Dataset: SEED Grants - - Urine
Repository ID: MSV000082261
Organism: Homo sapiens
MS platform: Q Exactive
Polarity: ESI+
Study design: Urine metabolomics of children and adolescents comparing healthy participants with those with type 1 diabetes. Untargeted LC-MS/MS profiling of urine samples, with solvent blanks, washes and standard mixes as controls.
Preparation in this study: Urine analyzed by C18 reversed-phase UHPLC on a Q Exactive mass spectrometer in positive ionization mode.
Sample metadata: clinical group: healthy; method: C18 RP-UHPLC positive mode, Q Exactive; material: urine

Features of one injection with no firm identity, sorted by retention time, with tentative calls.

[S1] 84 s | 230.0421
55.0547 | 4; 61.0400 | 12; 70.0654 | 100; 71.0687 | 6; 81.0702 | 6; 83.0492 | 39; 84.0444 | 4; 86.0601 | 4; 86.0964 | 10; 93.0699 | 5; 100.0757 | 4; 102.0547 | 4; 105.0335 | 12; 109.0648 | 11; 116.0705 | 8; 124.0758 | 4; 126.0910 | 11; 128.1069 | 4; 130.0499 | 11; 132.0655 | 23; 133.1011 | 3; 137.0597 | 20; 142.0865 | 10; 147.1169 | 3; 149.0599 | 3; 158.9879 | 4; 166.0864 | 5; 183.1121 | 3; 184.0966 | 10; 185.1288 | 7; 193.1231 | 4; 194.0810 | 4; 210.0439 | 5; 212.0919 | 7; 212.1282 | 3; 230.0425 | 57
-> Best ion formula, uncertain: C7H13KNO5+. (p = 0.63).
Peak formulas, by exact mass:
  70.0654 C4H8N+
  81.0702 C6H9+
  83.0492 C5H7O+
  84.0444 C4H6NO+
  86.0964 C5H12N+
  93.0699 C7H9+
  105.0335 C7H5O+
  109.0648 C7H9O+
  116.0705 C5H10NO2+
  130.0499 C5H8NO3+
  132.0655 C5H10NO3+
  230.0425 precursor

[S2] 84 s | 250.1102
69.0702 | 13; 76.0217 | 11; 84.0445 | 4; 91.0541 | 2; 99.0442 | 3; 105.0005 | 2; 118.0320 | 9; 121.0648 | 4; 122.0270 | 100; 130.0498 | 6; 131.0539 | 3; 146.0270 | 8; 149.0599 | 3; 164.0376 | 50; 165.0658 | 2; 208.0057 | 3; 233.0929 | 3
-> C10H20NO4S+; most likely C10H19NO4S as [M+H]+. No structure assigned. Likely class: Carboxylic acids and derivatives. (p = 0.72).
Candidates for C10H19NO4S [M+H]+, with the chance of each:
  N-acetylfelinine*, CC(=O)NC(CSC(C)(C)CCO)C(=O)O (0.18)
  none of these (0.82)
Peak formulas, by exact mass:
  69.0702 C5H9+
  76.0217 C2H6NS+
  118.0320 C4H8NOS+
  121.0648 C8H9O+
  122.0270 C3H8NO2S+
  130.0498 C5H8NO3+
  146.0270 C5H8NO2S+
  164.0376 C5H10NO3S+

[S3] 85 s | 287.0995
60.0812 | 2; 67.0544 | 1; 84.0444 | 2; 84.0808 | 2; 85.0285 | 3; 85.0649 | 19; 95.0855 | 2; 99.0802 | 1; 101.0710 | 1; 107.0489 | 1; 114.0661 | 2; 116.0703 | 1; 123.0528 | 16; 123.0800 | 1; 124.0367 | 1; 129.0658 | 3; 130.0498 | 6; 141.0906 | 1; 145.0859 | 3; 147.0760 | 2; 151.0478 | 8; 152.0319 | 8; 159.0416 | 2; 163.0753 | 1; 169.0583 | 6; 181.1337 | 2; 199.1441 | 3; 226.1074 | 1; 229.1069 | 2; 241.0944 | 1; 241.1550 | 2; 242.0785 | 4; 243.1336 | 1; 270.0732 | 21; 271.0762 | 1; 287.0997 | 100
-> [M+Na]+ of C13H16N2O4; best candidate, uncertain: Phenylacetylglutamine, NC(=O)CCC(NC(=O)Cc1ccccc1)C(=O)O. Likely class: Carboxylic acids and derivatives. (p = 0.65).
Candidates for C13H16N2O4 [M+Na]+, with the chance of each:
  Phenylacetylglutamine, NC(=O)CCC(NC(=O)Cc1ccccc1)C(=O)O (0.65)
  none of these (0.35)
Peak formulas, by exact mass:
  60.0812 C3H10N+
  67.0544 C5H7+
  84.0444 C4H6NO+
  84.0808 C5H10N+
  85.0285 C4H5O2+
  85.0649 C5H9O+
  95.0855 C7H11+
  99.0802 C6H11O+
  101.0710 C4H9N2O+
  107.0489 C7H7O+
  116.0703 C5H10NO2+
  123.0528 C4H8N2NaO+
  123.0800 C8H11O+
  124.0367 C4H7NNaO2+
  129.0658 C5H9N2O2+
  130.0498 C5H8NO3+
  145.0859 C7H13O3+
  147.0760 C5H11N2O3+
  151.0478 C5H8N2NaO2+
  152.0319 C5H7NNaO3+
  159.0416 C8H8NaO2+
  163.0753 C10H11O2+
  169.0583 C5H10N2NaO3+
  241.0944 C12H14N2NaO2+
  242.0785 C12H13NNaO3+
  270.0732 C13H13NNaO4+
  287.0997 precursor

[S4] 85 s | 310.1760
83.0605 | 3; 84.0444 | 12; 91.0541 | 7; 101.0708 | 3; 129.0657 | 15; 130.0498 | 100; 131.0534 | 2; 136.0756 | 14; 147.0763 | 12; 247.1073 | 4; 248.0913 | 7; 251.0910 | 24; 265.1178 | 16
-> Best ion formula, uncertain: C15H24N3O4+. (p = 0.89).
Peak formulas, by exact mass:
  84.0444 C4H6NO+
  91.0541 C7H7+
  129.0657 C5H9N2O2+
  130.0498 C5H8NO3+
  136.0756 C8H10NO+
  147.0763 C5H11N2O3+
  265.1178 C13H17N2O4+

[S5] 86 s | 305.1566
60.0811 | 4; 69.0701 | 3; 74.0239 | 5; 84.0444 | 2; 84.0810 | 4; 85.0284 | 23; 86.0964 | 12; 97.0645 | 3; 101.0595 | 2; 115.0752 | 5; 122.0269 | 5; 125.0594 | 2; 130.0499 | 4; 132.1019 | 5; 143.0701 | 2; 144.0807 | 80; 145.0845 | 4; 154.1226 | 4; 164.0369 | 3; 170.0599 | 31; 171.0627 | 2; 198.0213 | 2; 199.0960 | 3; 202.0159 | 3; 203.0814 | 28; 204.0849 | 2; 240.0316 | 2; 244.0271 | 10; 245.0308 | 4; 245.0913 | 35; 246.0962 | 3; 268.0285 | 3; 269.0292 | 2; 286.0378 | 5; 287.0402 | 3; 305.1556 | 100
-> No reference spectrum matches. Formula: undetermined. Fragments with one fitting formula: 154.1226 C9H16NO+, 132.1019 C6H14NO2+, 130.0499 C5H8NO3+, 115.0752 C6H11O2+, 86.0964 C5H12N+, 85.0284 C4H5O2+, 74.0239 C2H4NO2+, 60.0811 C3H10N+.

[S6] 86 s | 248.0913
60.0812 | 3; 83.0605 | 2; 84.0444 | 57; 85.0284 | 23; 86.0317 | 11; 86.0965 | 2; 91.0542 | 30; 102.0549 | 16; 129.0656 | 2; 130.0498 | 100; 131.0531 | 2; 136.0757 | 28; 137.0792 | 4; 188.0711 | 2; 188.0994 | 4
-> Tentatively N-Phenylacetylglutamic acid, O=C(O)CCC(NC(=O)Cc1ccccc1)C(=O)O or a related isomer (C13H15NO5, [M+H-H2O]+). (p = 0.62).
Candidates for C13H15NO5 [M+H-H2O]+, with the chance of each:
  N-Phenylacetylglutamic acid, O=C(O)CCC(NC(=O)Cc1ccccc1)C(=O)O (0.44)
  none of these (0.56)
Peak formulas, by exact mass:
  84.0444 C4H6NO+
  85.0284 C4H5O2+
  91.0542 C7H7+
  102.0549 C4H8NO2+
  130.0498 C5H8NO3+
  136.0757 C8H10NO+

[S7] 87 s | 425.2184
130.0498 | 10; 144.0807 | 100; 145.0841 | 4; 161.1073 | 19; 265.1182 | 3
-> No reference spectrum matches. Candidate ion formulas, none certain: C23H29N4O4+ (score 0.36, explains 96%). Fragments with one fitting formula: 161.1073 C10H13N2+, 144.0807 C10H10N+, 130.0498 C5H8NO3+.

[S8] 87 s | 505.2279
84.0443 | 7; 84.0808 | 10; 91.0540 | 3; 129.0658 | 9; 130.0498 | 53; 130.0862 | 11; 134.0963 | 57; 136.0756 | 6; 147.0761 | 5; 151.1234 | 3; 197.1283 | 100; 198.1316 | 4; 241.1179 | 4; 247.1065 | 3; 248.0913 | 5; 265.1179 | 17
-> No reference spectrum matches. Formula: undetermined. Fragments with one fitting formula: 147.0761 C5H11N2O3+, 136.0756 C8H10NO+, 134.0963 C9H12N+, 130.0862 C6H12NO2+, 130.0498 C5H8NO3+, 129.0658 C5H9N2O2+, 84.0808 C5H10N+, 84.0443 C4H6NO+.

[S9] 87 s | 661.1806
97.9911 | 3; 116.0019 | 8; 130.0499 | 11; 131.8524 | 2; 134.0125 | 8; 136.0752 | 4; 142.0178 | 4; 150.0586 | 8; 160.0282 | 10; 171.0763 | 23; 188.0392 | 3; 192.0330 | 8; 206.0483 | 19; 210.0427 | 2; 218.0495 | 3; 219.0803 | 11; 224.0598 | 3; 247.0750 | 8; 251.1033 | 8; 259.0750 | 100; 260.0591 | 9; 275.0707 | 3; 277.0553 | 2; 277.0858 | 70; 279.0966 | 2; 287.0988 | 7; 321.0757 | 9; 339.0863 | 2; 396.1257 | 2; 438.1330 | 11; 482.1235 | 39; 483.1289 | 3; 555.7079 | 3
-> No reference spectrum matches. Formula: undetermined. Fragments with one fitting formula: 171.0763 C7H11N2O3+, 130.0499 C5H8NO3+.

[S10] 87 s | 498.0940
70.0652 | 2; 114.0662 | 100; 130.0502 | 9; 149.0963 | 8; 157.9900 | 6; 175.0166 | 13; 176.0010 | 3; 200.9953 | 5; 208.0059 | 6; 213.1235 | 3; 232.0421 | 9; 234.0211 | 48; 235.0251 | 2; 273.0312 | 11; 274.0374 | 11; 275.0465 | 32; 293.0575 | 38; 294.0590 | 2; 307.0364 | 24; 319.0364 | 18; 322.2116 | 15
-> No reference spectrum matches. Formula: undetermined. Fragments with one fitting formula: 149.0963 C10H13O+, 130.0502 C5H8NO3+, 114.0662 C4H8N3O+.

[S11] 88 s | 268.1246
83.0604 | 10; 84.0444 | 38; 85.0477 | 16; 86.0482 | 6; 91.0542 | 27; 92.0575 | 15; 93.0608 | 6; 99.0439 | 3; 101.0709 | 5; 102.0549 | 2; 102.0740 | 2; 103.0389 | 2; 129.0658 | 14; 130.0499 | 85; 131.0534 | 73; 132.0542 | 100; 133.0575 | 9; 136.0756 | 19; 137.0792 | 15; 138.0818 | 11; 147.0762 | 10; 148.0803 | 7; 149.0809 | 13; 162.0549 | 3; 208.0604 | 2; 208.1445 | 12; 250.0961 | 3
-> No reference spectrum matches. Formula: undetermined. Fragments with one fitting formula: 101.0709 C4H9N2O+, 83.0604 C4H7N2+.

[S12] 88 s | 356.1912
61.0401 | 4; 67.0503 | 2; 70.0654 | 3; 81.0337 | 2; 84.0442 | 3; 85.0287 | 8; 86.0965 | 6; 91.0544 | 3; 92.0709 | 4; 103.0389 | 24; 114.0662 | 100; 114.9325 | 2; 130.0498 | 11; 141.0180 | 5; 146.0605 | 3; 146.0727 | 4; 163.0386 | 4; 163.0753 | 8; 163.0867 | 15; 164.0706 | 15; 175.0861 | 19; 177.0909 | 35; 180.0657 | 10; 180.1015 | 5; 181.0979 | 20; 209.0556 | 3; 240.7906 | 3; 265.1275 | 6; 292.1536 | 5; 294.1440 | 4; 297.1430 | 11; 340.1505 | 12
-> Ion formula C14H30NO9+; adduct and structure open. A better scan would help confirm this.

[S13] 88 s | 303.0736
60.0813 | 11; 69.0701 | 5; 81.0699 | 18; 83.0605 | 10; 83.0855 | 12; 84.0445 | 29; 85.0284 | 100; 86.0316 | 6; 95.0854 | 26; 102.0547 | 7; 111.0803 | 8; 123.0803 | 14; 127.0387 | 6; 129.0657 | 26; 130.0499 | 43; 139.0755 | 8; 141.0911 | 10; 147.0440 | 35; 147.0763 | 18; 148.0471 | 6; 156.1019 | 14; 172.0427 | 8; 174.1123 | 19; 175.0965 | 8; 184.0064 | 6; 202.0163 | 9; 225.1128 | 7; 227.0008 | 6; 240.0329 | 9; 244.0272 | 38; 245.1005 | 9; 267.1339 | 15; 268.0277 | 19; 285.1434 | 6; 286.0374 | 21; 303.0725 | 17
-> Tentatively Phenylacetylglutamine, NC(=O)CCC(NC(=O)Cc1ccccc1)C(=O)O or a related isomer (C13H16N2O4, [M+K]+). This ion alone may not settle the call. (p = 0.50).
Peak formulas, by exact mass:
  60.0813 C3H10N+
  69.0701 C5H9+
  81.0699 C6H9+
  83.0605 C4H7N2+
  83.0855 C6H11+
  84.0445 C4H6NO+
  85.0284 C4H5O2+
  95.0854 C7H11+
  102.0547 C4H8NO2+
  111.0803 C7H11O+
  123.0803 C8H11O+
  127.0387 C6H7O3+
  129.0657 C5H9N2O2+
  130.0499 C5H8NO3+
  139.0755 C8H11O2+
  141.0911 C8H13O2+
  147.0440 C9H7O2+
  147.0763 C5H11N2O3+
  156.1019 C8H14NO2+
  303.0725 precursor

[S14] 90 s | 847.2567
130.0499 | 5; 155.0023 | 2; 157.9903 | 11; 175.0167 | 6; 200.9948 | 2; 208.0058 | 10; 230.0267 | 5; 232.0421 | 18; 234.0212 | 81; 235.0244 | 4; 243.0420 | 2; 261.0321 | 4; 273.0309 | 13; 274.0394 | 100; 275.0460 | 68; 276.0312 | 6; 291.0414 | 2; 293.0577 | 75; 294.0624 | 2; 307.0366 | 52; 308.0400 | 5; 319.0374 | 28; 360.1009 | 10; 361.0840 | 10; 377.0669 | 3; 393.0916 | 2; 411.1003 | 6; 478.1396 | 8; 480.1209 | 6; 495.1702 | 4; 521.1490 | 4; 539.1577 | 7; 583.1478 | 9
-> [2M+Na]+ of C15H20N6O8; best candidate, uncertain: N6-Threonylcarbamoyladenosine, CC(O)C(NC(=O)Nc1ncnc2c1ncn2C1OC(CO)C(O)C1O)C(=O)O. Likely class: Purine nucleosides. This ion alone may not settle the call. (p = 0.70).
Peak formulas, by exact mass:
  130.0499 C5H8NO3+

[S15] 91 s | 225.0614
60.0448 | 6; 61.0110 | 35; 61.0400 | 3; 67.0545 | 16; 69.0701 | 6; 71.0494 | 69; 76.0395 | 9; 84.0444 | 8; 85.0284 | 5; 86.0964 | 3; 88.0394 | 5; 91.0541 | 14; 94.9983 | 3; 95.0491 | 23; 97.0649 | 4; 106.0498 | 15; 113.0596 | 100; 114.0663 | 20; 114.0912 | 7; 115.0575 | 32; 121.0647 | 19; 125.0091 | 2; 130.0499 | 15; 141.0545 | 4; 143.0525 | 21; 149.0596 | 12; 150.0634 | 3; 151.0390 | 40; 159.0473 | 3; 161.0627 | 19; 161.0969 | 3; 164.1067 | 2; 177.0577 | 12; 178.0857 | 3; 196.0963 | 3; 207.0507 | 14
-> C8H17O3S2+; most likely C8H16O3S2 as [M+H]+. No structure assigned. (p = 0.76).
Peak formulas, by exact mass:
  61.0110 C2H5S+
  67.0545 C5H7+
  69.0701 C5H9+
  71.0494 C4H7O+
  85.0284 C4H5O2+
  91.0541 C7H7+
  95.0491 C6H7O+
  113.0596 C6H9O2+
  115.0575 C6H11S+
  121.0647 C8H9O+
  143.0525 C7H11OS+
  161.0627 C7H13O2S+
  177.0577 C7H13O3S+
  207.0507 C8H15O2S2+

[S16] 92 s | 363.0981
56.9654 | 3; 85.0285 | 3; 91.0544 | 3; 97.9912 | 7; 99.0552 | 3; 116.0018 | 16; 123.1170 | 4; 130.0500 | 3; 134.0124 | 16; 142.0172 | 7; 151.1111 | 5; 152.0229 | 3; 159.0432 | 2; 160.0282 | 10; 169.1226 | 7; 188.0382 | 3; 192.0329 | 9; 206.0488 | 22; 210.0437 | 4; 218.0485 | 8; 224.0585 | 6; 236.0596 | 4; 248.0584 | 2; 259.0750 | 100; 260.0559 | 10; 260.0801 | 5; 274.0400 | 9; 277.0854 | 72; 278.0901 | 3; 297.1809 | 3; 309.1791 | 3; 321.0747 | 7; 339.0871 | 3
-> Probably not a sample metabolite as such: calcium adduct ion, CaC14H19N4O5+. (p = 0.53)
